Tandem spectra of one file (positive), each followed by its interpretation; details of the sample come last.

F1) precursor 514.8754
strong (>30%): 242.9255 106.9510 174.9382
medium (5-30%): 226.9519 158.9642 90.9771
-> Likely inorganic or metal-containing ion. (p = 0.80). It comes off at 106 s.

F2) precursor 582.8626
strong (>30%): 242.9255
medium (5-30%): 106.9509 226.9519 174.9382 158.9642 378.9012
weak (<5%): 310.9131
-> Likely inorganic or metal-containing ion. (p = 0.80). It comes off at 106 s.

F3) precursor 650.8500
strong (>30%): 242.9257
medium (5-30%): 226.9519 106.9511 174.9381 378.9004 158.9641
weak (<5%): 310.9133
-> Likely inorganic or metal-containing ion. (p = 0.80). It comes off at 106 s.

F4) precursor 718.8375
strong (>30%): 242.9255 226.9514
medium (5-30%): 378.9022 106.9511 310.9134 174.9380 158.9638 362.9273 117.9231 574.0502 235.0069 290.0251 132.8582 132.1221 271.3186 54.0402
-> Reads as salt cluster ion (C10H10O20Na10K+). (p = 0.83). It comes off at 106 s.

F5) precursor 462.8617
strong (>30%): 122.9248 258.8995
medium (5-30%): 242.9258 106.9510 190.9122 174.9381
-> Likely inorganic or metal-containing ion. (p = 0.80). It comes off at 107 s.

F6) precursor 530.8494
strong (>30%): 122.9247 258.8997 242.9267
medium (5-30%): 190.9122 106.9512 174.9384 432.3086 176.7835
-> Likely inorganic or metal-containing ion. (p = 0.80). It comes off at 107 s.

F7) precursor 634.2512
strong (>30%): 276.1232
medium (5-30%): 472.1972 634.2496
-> Best ion formula, uncertain: C31H40NO13+. A better scan would help confirm this. (p = 0.71). It comes off at 115 s.
Peak assignments: 276.1232 = C15H18NO4+; 472.1972 = C25H30NO8+; 634.2496 = C31H40NO13+ (precursor)

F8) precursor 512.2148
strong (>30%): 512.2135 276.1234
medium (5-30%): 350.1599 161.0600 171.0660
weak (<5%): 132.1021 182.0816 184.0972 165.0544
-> Tentative formulas, best first: C24H34NO11+ 0.20. By mass alone: 132.1021 C6H14NO2+. It comes off at 115 s.

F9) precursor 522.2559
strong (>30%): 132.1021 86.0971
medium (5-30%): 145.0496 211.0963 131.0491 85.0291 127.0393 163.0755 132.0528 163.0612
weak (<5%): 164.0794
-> Best ion formula, uncertain: C23H40NO12+. A better scan would help confirm this. (p = 0.83). It comes off at 115 s.
Peak assignments: 85.0291 = C4H5O2+; 127.0393 = C6H7O3+; 131.0491 = C9H7O+; 145.0496 = C6H9O4+; 163.0612 = C6H11O5+; 163.0755 = C10H11O2+; 211.0963 = C11H15O4+

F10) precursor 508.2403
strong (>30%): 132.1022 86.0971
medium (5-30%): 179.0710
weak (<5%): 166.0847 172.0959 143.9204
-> The ion is C22H38NO12+. A better scan would help confirm this. (p = 0.93). It comes off at 116 s.
Peak assignments: 179.0710 = C10H11O3+

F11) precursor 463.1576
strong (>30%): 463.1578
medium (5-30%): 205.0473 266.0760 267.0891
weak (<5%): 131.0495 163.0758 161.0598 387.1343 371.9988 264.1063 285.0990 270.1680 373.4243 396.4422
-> [M+Na]+ of C21H28O10; best candidate, uncertain: COc1cc(C(O)C(CO)Oc2c(OC)cc(C(O)C(O)CO)cc2OC)ccc1O. (p = 0.58). It comes off at 212 s.
Peak assignments: 131.0495 = C9H7O+; 161.0598 = C10H9O2+; 163.0758 = C10H11O2+; 205.0473 = C9H10NaO4+; 266.0760 = C11H15NaO6+•; 463.1578 = C21H28NaO10+ (precursor)
Possible structures for C21H28O10 [M+Na]+ (probability): COc1cc(C(O)C(CO)Oc2c(OC)cc(C(O)C(O)CO)cc2OC)ccc1O: 0.58; none of these: 0.42

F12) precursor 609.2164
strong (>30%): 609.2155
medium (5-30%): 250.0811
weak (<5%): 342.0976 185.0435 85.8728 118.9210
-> Best ion formula, uncertain: C27H38NaO14+. A better scan would help confirm this. It comes off at 212 s.

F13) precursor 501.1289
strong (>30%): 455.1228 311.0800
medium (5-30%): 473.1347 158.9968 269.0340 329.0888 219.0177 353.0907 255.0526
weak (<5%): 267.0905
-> Reads as iron adduct ion (FeC18H29N4O9+). (p = 0.51). It comes off at 213 s.

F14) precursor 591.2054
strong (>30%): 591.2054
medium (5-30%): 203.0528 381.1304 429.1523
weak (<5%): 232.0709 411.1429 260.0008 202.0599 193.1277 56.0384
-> C27H36NaO13+; most likely C27H36O13 as [M+Na]+. No structure assigned. (p = 0.70). It comes off at 221 s.
Peak assignments: 202.0599 = C10H11NaO3+•; 203.0528 = C6H12NaO6+; 232.0709 = C11H13NaO4+•; 381.1304 = C20H22NaO6+; 411.1429 = C21H24NaO7+; 429.1523 = C21H26NaO8+; 591.2054 = C27H36NaO13+ (precursor)
Possible structures for C27H36O13 [M+Na]+ (probability): Guaiacylglycerol beta-sinapyl ether 7-O-glucoside, COc1cc(C(OC2OC(CO)C(O)C(O)C2O)C(CO)Oc2c(OC)cc(C=CCO)cc2OC)ccc1O: 0.21; Citrusin B, COc1cc(C(O)C(CO)Oc2c(OC)cc(C=CCO)cc2OC)ccc1OC1OC(CO)C(O)C(O)C1O: 0.07; COc1cc(C=CCO)ccc1OC(CO)C(OC1OC(CO)C(O)C(O)C1O)c1cc(OC)c(O)c(OC)c1: 0.04; none of these: 0.68

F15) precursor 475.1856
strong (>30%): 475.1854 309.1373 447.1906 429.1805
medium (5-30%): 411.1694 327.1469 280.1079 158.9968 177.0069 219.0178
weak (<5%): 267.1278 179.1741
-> Losses from the precursor: CO to 447.1906, CH2O2 to 429.1805, CH2O2 + H2O to 411.1694. It comes off at 225 s.

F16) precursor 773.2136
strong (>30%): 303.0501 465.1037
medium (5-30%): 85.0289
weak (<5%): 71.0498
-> C33H41O21+; most likely C33H40O21 as [M+H]+. No structure assigned. (p = 1.00). It comes off at 234 s.
Peak assignments: 71.0498 = C4H7O+; 85.0289 = C4H5O2+; 303.0501 = C15H11O7+; 465.1037 = C21H21O12+
Possible structures for C33H40O21 [M+H]+ (probability): CC1OC(OC2C(Oc3c(-c4ccc(O)c(O)c4)oc4cc(OC5OC(CO)C(O)C(O)C5O)cc(O)c4c3=O)OC(CO)C(O)C2O)C(O)C(O)C1O: 0.08; CC1OC(OCC2OC(Oc3c(-c4ccc(O)cc4)oc4cc(O)c(OC5OC(CO)C(O)C(O)C5O)c(O)c4c3=O)C(O)C(O)C2O)C(O)C(O)C1O: 0.04; CC1OC(OCC2OC(Oc3cc(O)c4c(=O)c(OC5OC(CO)C(O)C(O)C5O)c(-c5ccc(O)c(O)c5)oc4c3)C(O)C(O)C2O)C(O)C(O)C1O: 0.03; none of these: 0.85

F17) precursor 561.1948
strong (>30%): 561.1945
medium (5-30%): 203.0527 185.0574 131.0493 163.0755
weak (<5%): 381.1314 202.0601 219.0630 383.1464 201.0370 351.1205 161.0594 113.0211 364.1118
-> Tentatively COc1cc(C(OC2OC(CO)C(O)C(O)C2O)C(CO)Oc2ccc(C=CCO)cc2OC)ccc1O or a related isomer (C26H34O12, [M+Na]+). (p = 0.52). It comes off at 240 s.
Peak assignments: 113.0211 = C3H6NaO3+; 131.0493 = C9H7O+; 161.0594 = C10H9O2+; 163.0755 = C10H11O2+; 185.0574 = C10H10NaO2+; 201.0370 = C6H10NaO6+; 202.0601 = C10H11NaO3+•; 203.0527 = C6H12NaO6+; 219.0630 = C10H12NaO4+; 351.1205 = C19H20NaO5+; 381.1314 = C20H22NaO6+; 383.1464 = C20H24NaO6+; 561.1945 = C26H34NaO12+ (precursor)
Possible structures for C26H34O12 [M+Na]+ (probability): COc1ccc(C(OC2OC(CO)C(O)C(O)C2O)C(CO)Oc2ccc(C=CCO)cc2OC)cc1O: 0.09; COc1cc(C(OC2OC(CO)C(O)C(O)C2O)C(CO)Oc2ccc(C=CCO)cc2OC)ccc1O: 0.08; none of these: 0.83

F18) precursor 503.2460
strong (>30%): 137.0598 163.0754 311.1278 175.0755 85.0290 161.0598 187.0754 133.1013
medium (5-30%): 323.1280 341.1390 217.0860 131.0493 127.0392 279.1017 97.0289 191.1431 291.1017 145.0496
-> Tentative formulas, best first: C28H39O6S+ 0.70. If C28H39O6S+: fragments: 341.1390 C20H21O5+, 323.1280 C20H19O4+, 311.1278 C19H19O4+, 279.1017 C18H15O3+, 217.0860 C13H13O3+, 191.1431 C13H19O+, 187.0754 C12H11O2+, 175.0755 C11H11O2+, 163.0754 C10H11O2+, 161.0598 C10H9O2+, 145.0496 C6H9O4+, 137.0598 C8H9O2+, 133.1013 C10H13+, 131.0493 C9H7O+, 127.0392 C6H7O3+, 97.0289 C5H5O2+, 85.0290 C4H5O2+. It comes off at 244 s.

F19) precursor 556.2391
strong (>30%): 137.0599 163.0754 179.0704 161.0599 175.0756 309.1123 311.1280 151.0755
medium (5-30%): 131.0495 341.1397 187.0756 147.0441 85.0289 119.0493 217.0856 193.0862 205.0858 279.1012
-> Tentatively COc1cc(C(OC2OC(CO)C(O)C(O)C2O)C(CO)Oc2ccc(C=CCO)cc2OC)ccc1O or a related isomer (C26H34O12, [M+NH4]+). (p = 0.53). It comes off at 245 s.
Peak assignments: 85.0289 = C4H5O2+; 119.0493 = C8H7O+; 131.0495 = C9H7O+; 137.0599 = C8H9O2+; 147.0441 = C9H7O2+; 151.0755 = C9H11O2+; 161.0599 = C10H9O2+; 163.0754 = C10H11O2+; 175.0756 = C11H11O2+; 179.0704 = C10H11O3+; 187.0756 = C12H11O2+; 193.0862 = C11H13O3+; 205.0858 = C12H13O3+; 217.0856 = C13H13O3+; 279.1012 = C18H15O3+
Possible structures for C26H34O12 [M+NH4]+ (probability): Citrusin A, COc1cc(C=CCO)ccc1OC(CO)C(O)c1ccc(OC2OC(CO)C(O)C(O)C2O)c(OC)c1: 0.30; COc1ccc(C(OC2OC(CO)C(O)C(O)C2O)C(CO)Oc2ccc(C=CCO)cc2OC)cc1O: 0.13; COc1cc(C(OC2OC(CO)C(O)C(O)C2O)C(CO)Oc2ccc(C=CCO)cc2OC)ccc1O: 0.11; COc1cc(C(O)C(CO)Oc2ccc(C=CCOC3OC(CO)C(O)C(O)C3O)cc2OC)ccc1O: 0.07; COc1cc(C(O)C(COC2OC(CO)C(O)C(O)C2O)Oc2ccc(C=CCO)cc2OC)ccc1O: 0.07; none of these: 0.32

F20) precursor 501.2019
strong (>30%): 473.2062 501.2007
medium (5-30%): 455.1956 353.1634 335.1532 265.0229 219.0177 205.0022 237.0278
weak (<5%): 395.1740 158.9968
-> Tentative formulas, best first: C21H33N4O8S+ 0.19. Losses from the precursor: CO to 473.2062, CH2O2 to 455.1956. It comes off at 249 s.

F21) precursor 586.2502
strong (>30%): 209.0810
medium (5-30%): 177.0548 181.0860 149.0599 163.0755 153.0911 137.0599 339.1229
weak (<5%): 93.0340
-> Tentatively Citrusin B, COc1cc(C(O)C(CO)Oc2c(OC)cc(C=CCO)cc2OC)ccc1OC1OC(CO)C(O)C(O)C1O or a related isomer (C27H36O13, [M+NH4]+). (p = 0.52). It comes off at 257 s.
Peak assignments: 93.0340 = C6H5O+; 137.0599 = C8H9O2+; 149.0599 = C9H9O2+; 153.0911 = C9H13O2+; 163.0755 = C10H11O2+; 177.0548 = C10H9O3+; 181.0860 = C10H13O3+; 209.0810 = C11H13O4+
Possible structures for C27H36O13 [M+NH4]+ (probability): Citrusin B, COc1cc(C(O)C(CO)Oc2c(OC)cc(C=CCO)cc2OC)ccc1OC1OC(CO)C(O)C(O)C1O: 0.30; Guaiacylglycerol beta-sinapyl ether 7-O-glucoside, COc1cc(C(OC2OC(CO)C(O)C(O)C2O)C(CO)Oc2c(OC)cc(C=CCO)cc2OC)ccc1O: 0.11; COc1cc(C(O)C(CO)Oc2c(OC)cc(C=CCOC3OC(CO)C(O)C(O)C3O)cc2OC)ccc1O: 0.03; none of these: 0.56

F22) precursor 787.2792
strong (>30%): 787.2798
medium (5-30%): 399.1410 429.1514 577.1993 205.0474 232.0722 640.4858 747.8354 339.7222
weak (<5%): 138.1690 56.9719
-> C37H48NaO17+; most likely C37H48O17 as [M+Na]+. No structure assigned. A better scan would help confirm this. (p = 0.89). It comes off at 258 s.
Peak assignments: 205.0474 = C9H10NaO4+; 399.1410 = C20H24NaO7+; 429.1514 = C21H26NaO8+; 787.2798 = C37H48NaO17+ (precursor)

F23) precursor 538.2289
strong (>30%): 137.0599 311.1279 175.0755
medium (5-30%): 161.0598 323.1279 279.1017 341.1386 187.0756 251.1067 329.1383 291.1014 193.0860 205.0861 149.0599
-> Tentatively COc1cc(C2Oc3c(OC)cc(C=CCO)cc3C2COC2OC(CO)C(O)C(O)C2O)ccc1O or a related isomer (C26H32O11, [M+NH4]+). (p = 0.51). It comes off at 262 s.
Peak assignments: 137.0599 = C8H9O2+; 149.0599 = C9H9O2+; 161.0598 = C10H9O2+; 175.0755 = C11H11O2+; 187.0756 = C12H11O2+; 193.0860 = C11H13O3+; 205.0861 = C12H13O3+; 251.1067 = C17H15O2+; 279.1017 = C18H15O3+; 291.1014 = C19H15O3+; 311.1279 = C19H19O4+; 329.1383 = C19H21O5+; 341.1386 = C20H21O5+
Possible structures for C26H32O11 [M+NH4]+ (probability): Dehydrodiconiferyl alcohol 4-O-beta-D-glucopyranoside, COc1cc(C2Oc3c(OC)cc(C=CCO)cc3C2CO)ccc1OC1OC(CO)C(O)C(O)C1O: 0.30; COc1cc(C2Oc3c(OC)cc(C=CCO)cc3C2COC2OC(CO)C(O)C(O)C2O)ccc1O: 0.05; COc1cc(C2Oc3c(OC)cc(C=CCOC4OC(CO)C(O)C(O)C4O)cc3C2CO)ccc1O: 0.05; none of these: 0.60

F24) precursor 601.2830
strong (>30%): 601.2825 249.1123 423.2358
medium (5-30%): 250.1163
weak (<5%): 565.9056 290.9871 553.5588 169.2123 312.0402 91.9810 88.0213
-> C27H46NaO13+; most likely C27H46O13 as [M+Na]+. No structure assigned. A better scan would help confirm this. (p = 0.91). It comes off at 267 s.
Peak assignments: 249.1123 = C14H17O4+; 423.2358 = C21H36NaO7+; 601.2825 = C27H46NaO13+ (precursor)

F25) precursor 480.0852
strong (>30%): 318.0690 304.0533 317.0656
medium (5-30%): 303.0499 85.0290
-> Best ion formula, uncertain: C21H19O13+. What was isolated is the M+1 isotope of that ion. It comes off at 276 s.

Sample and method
Organism: Liatris spicata
Mass spectrometer: Orbitrap Fusion
Sample: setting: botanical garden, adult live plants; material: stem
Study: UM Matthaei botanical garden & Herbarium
